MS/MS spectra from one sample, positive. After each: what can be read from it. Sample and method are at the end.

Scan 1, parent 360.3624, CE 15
360.362 100 C25H46N+ (precursor)
268.296 32 C18H38N+ (C7H8 lost)
91.046 9
269.298 7
247.862 2
195.086 2
91.051 2
269.291 1
260.989 1
282.718 1
Assignment: Cetalkonium, CCCCCCCCCCCCCCCC[N+](C)(C)Cc1ccccc1 or a close isomer (C25H46N, [M]+). Class: Benzene and substituted derivatives. This scan alone may not settle the call. Retention 127 s.
Candidates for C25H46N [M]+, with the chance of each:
Cetalkonium, CCCCCCCCCCCCCCCC[N+](C)(C)Cc1ccccc1 90%
something else 10%

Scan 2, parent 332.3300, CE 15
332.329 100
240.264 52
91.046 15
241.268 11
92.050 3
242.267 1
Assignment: Composition C23H42N+; not identified further. This scan alone may not settle the call. Retention 126 s.

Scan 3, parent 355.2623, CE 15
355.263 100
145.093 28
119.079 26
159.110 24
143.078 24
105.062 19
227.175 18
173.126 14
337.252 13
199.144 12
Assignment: Precursor loses H2O to 337.252. Retention 123 s.

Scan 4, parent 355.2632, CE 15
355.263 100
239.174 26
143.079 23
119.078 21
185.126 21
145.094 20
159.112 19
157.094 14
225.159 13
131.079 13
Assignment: Ion formula probably C24H35O2+. This spectrum alone may not be enough to confirm it. Some main peaks are unassigned, so the spectrum may be mixed. Retention 125 s.

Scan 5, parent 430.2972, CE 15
412.287 100 C26H38NO3+ (H2O lost)
337.252 75 C24H33O+ (C2H7NO3 lost)
319.242 52 C24H31+ (C2H9NO4 lost)
209.126 36
338.255 35
171.110 29
227.174 25
227.141 23 C16H19O+
213.158 23
183.111 22
Assignment: Tentatively glycocholic acid, CC(CCC(=O)NCC(=O)O)C1CCC2C3C(O)CC4CC(O)CCC4(C)C3CC(O)C12C or a related isomer (C26H43NO6, [M+H-2H2O]+). Retention 124 s.
Candidates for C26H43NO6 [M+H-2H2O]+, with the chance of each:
glycocholic acid, CC(CCC(=O)NCC(=O)O)C1CCC2C3C(O)CC4CC(O)CCC4(C)C3CC(O)C12C 12%
something else 88%

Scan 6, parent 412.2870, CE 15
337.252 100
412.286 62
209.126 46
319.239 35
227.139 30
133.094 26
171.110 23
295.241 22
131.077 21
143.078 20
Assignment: Ion formula probably C26H38NO3+. Another ion of the same compound would help confirm this. Some main peaks are unassigned, so the spectrum may be mixed. Retention 126 s.

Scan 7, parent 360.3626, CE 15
360.363 100 C25H46N+ (precursor)
268.297 34 C18H38N+ (C7H8 lost)
91.047 15
269.299 5
113.055 1
58.056 1
292.301 1
236.103 1
92.049 1
120.082 1
Assignment: Tentatively Cetalkonium, CCCCCCCCCCCCCCCC[N+](C)(C)Cc1ccccc1 or a related isomer (C25H46N, [M]+). Retention 126 s.
Candidates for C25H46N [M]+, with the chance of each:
Cetalkonium, CCCCCCCCCCCCCCCC[N+](C)(C)Cc1ccccc1 66%
something else 34%

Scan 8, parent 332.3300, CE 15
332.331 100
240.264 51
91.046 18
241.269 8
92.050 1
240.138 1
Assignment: Composition C23H42N+; not identified further. This scan alone may not settle the call. Retention 125 s.

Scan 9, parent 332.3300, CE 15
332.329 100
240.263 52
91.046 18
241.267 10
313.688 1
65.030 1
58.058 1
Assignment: Composition C23H42N+; not identified further. This scan alone may not settle the call. Retention 127 s.

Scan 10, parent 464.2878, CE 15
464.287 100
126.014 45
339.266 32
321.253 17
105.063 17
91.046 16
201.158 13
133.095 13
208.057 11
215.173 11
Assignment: Unassigned. Retention 125 s.

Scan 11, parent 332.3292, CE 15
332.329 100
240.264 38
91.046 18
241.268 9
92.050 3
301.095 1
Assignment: Composition C23H42N+; not identified further. This scan alone may not settle the call. Retention 124 s.

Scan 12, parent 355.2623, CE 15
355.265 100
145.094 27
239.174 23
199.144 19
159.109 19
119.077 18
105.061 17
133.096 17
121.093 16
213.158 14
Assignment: Ion formula probably C24H35O2+. This spectrum alone may not be enough to confirm it. Some main peaks are unassigned, so the spectrum may be mixed. Retention 124 s.

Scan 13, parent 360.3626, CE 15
360.364 100 C25H46N+ (precursor)
268.297 42 C18H38N+ (C7H8 lost)
91.046 14
269.296 7
269.304 4
325.049 1
226.208 1
Assignment: Tentatively Cetalkonium, CCCCCCCCCCCCCCCC[N+](C)(C)Cc1ccccc1 or a related isomer (C25H46N, [M]+). Retention 126 s.
Candidates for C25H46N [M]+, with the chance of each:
Cetalkonium, CCCCCCCCCCCCCCCC[N+](C)(C)Cc1ccccc1 66%
something else 34%

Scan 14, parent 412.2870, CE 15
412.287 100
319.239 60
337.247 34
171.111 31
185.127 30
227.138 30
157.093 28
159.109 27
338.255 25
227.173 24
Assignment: Ion formula probably C26H38NO3+. Another ion of the same compound would help confirm this. Some main peaks are unassigned, so the spectrum may be mixed. Retention 125 s.

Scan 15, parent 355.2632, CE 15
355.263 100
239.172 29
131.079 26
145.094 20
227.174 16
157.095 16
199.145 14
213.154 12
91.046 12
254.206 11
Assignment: Ion formula probably C24H35O2+. This spectrum alone may not be enough to confirm it. Some main peaks are unassigned, so the spectrum may be mixed. Retention 126 s.

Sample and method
Instrument: Waters SYNAPT G2-S
